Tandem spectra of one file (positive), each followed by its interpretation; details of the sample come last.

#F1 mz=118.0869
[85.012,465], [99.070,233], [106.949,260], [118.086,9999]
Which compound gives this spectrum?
Tentative composition C5H12NO2+. This scan alone may not settle the call. RT 517 s.

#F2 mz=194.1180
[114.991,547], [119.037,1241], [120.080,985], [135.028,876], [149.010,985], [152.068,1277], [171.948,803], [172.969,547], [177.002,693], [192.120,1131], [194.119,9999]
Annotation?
Tentative composition C11H16NO2+. This scan alone may not settle the call. RT 518 s.

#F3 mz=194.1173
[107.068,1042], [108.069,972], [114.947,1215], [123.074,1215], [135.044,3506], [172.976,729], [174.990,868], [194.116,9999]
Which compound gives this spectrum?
Tentative composition C11H16NO2+. RT 519 s.

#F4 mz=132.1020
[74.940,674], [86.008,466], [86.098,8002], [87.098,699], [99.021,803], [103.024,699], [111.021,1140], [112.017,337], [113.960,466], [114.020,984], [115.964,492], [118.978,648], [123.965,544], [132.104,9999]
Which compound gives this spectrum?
Small ions: 86.098 C5H12N+. Commonly read as 86.098 (leucine or isoleucine immonium), though other structures fit. Formula: undetermined. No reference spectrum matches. RT 523 s.

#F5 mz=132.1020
[86.097,9999] C5H12N+ (loss of CH2O2), [90.021,594], [93.002,594], [97.018,720], [98.011,756], [100.017,467], [111.020,2751], [112.031,684], [113.948,737], [118.962,467], [132.103,8739] precursor
What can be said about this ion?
Likely formula C6H13NO2 ([M+H]+, ion C6H14NO2+). Class: Carboxylic acids and derivatives. This scan alone may not settle the call. (p = 0.92). RT 524 s.
Chance of each structure for C6H13NO2 [M+H]+: Leucine, CC(C)CC(N)C(=O)O (16%); Isoleucine, CCC(C)C(N)C(=O)O (3%); none of these (81%)

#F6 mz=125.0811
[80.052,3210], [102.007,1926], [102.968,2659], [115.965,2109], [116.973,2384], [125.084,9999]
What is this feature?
Tentative composition C5H9N4+. This scan alone may not settle the call. RT 526 s.

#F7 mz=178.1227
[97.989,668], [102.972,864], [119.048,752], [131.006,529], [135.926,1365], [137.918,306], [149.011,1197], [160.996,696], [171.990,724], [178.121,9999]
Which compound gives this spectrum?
The ion is C11H16NO+. This scan alone may not settle the call. RT 527 s.

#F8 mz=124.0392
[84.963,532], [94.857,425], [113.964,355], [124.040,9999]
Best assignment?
Tentative composition C6H6NO2+. This scan alone may not settle the call. RT 534 s.

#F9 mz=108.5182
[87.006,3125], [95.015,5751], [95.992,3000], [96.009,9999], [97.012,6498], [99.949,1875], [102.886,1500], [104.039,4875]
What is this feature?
Formula: undetermined. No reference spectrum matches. RT 534 s.

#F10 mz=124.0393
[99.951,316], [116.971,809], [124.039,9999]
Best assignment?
Tentative composition C6H6NO2+. This scan alone may not settle the call. RT 536 s.

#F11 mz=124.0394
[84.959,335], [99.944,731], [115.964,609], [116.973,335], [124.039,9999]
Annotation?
Tentative composition C6H6NO2+. This scan alone may not settle the call. RT 537 s.

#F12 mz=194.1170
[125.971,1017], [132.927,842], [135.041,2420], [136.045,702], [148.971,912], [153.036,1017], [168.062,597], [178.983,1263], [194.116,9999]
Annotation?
The ion is C11H16NO2+. This scan alone may not settle the call. RT 550 s.

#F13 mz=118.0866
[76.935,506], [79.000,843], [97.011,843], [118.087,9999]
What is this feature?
Tentative composition C5H12NO2+. This scan alone may not settle the call. RT 552 s.

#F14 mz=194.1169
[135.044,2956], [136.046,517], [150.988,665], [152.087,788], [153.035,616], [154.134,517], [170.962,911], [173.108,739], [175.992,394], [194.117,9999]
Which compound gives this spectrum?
The ion is C11H16NO2+. This scan alone may not settle the call. RT 552 s.

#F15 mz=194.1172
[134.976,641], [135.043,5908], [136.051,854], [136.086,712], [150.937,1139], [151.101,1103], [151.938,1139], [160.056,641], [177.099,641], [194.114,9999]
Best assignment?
Losses from the precursor: C3H9N to 135.043. Candidate ion formulas, none certain: C11H16NO2+ 0.27. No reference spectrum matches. RT 553 s.

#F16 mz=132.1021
[80.010,599], [86.098,5756] C5H12N+ (loss of CH2O2), [93.003,410], [100.019,742], [109.019,410], [110.993,536], [111.019,521], [115.963,742], [121.964,473], [132.103,9999] precursor
What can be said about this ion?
Likely formula C6H13NO2 ([M+H]+, ion C6H14NO2+). Class: Carboxylic acids and derivatives. This scan alone may not settle the call. (p = 0.93). RT 557 s.
Chance of each structure for C6H13NO2 [M+H]+: Leucine, CC(C)CC(N)C(=O)O (47%); Isoleucine, CCC(C)C(N)C(=O)O (6%); none of these (47%)

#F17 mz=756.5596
[86.093,466], [125.001,417] C2H6O4P+, [184.073,9999] C5H15NO4P+, [185.074,553], [557.738,466], [588.128,446], [611.545,844] C41H71O3+, [752.559,436], [753.050,660], [753.570,504], [756.553,3735] precursor
Identity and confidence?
Likely the lipid PC 34:3 (C42H78NO8P, [M+H]+). (p = 0.74). RT 559 s.

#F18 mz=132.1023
[81.083,1058], [83.999,433], [85.010,865], [86.097,8197] C5H12N+ (loss of CH2O2), [89.003,793], [92.904,673], [97.009,1250], [106.019,841], [110.915,577], [112.020,865], [112.936,457], [114.949,601], [115.966,721], [132.101,9999] precursor
What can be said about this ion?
Likely formula C6H13NO2 ([M+H]+, ion C6H14NO2+). Class: Carboxylic acids and derivatives. This scan alone may not settle the call. (p = 0.93). RT 559 s.
Chance of each structure for C6H13NO2 [M+H]+: Leucine, CC(C)CC(N)C(=O)O (47%); Isoleucine, CCC(C)C(N)C(=O)O (6%); none of these (47%)

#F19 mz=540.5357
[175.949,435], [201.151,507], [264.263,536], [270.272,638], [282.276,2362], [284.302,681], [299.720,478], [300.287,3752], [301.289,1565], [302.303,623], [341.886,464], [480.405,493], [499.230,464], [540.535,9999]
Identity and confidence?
Tentative composition C34H70NO3+. This scan alone may not settle the call. RT 560 s.

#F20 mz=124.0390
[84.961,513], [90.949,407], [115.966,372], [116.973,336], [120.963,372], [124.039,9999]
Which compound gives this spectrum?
Tentative composition C6H6NO2+. This scan alone may not settle the call. RT 567 s.

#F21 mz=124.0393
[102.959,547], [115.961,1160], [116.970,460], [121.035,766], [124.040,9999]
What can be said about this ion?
Tentative composition C6H6NO2+. This scan alone may not settle the call. RT 569 s.

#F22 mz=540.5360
[148.126,425], [211.208,381], [252.267,646] C17H34N+, [264.277,549], [282.278,4416] C18H36NO+, [283.279,460], [284.294,938] C18H38NO+, [300.288,2372] C18H38NO2+, [301.286,734], [361.217,301], [377.301,310], [396.259,301], [462.067,292], [540.535,9999] precursor
Which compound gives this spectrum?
Tentative composition C34H70NO3+. (p = 0.57). RT 569 s.

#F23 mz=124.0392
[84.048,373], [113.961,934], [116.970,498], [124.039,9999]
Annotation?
The ion is C6H6NO2+. This scan alone may not settle the call. RT 570 s.

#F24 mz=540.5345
[237.123,341], [254.280,326], [254.935,272], [270.280,450] C17H36NO+, [282.278,2313] C18H36NO+, [284.297,575] C18H38NO+, [300.289,2741] C18H38NO2+, [301.290,1025], [385.213,326], [522.522,373] C34H68NO2+ (loss of H2O), [537.333,419], [537.374,310], [537.544,326], [540.533,9999] precursor
Which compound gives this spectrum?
Tentative composition C34H70NO3+. (p = 0.57). RT 571 s.

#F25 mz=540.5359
[83.087,516] C6H11+, [85.102,300] C6H13+, [252.266,441] C17H34N+, [253.273,358], [264.269,324] C18H34N+, [270.277,890] C17H36NO+, [282.281,2712] C18H36NO+, [283.254,358], [283.281,823], [284.297,607] C18H38NO+, [300.289,2661] C18H38NO2+, [301.296,682], [483.282,283], [540.535,9999] precursor
What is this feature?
Tentative composition C34H70NO3+. This scan alone may not settle the call. (p = 0.83). RT 572 s.

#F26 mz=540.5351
[83.889,179], [123.106,148], [131.002,148], [252.266,196] C17H34N+, [256.980,170], [264.270,166] C18H34N+, [270.279,384] C17H36NO+, [282.282,1944] C18H36NO+, [300.290,2132] C18H38NO2+, [301.286,340], [522.510,170], [537.194,166], [538.337,144], [540.533,9999] precursor
What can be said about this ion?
Tentative composition C34H70NO3+. (p = 0.54). RT 573 s.

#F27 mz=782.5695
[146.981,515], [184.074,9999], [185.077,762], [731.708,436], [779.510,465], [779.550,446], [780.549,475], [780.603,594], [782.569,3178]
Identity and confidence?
Tentative composition C44H81NO8P+. Class: Glycerophospholipids. (p = 0.57). RT 573 s.

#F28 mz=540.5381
[83.088,179], [95.086,235] C7H11+, [252.277,215], [264.257,235], [270.279,225] C17H36NO+, [280.002,204], [282.278,1506] C18H36NO+, [283.286,235], [284.296,669] C18H38NO+, [300.287,3545] C18H38NO2+, [301.290,393], [386.884,179], [522.516,250], [540.536,9999] precursor
Best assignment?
Tentative composition C34H70NO3+. This scan alone may not settle the call. (p = 0.78). RT 574 s.

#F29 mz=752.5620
[125.002,429], [184.072,9999] C5H15NO4P+, [308.296,463] C20H38NO+, [361.275,587] C23H37O3+, [390.274,463] C20H41NO4P+, [611.542,2922] C41H71O3+, [612.544,970], [677.353,576], [749.537,463], [750.535,1219], [752.560,3374] precursor
Best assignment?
Tentative composition C43H79NO7P+. Class: Glycerophospholipids. (p = 0.74). RT 576 s.

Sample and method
MS platform: maXis
Run type: blank
Method: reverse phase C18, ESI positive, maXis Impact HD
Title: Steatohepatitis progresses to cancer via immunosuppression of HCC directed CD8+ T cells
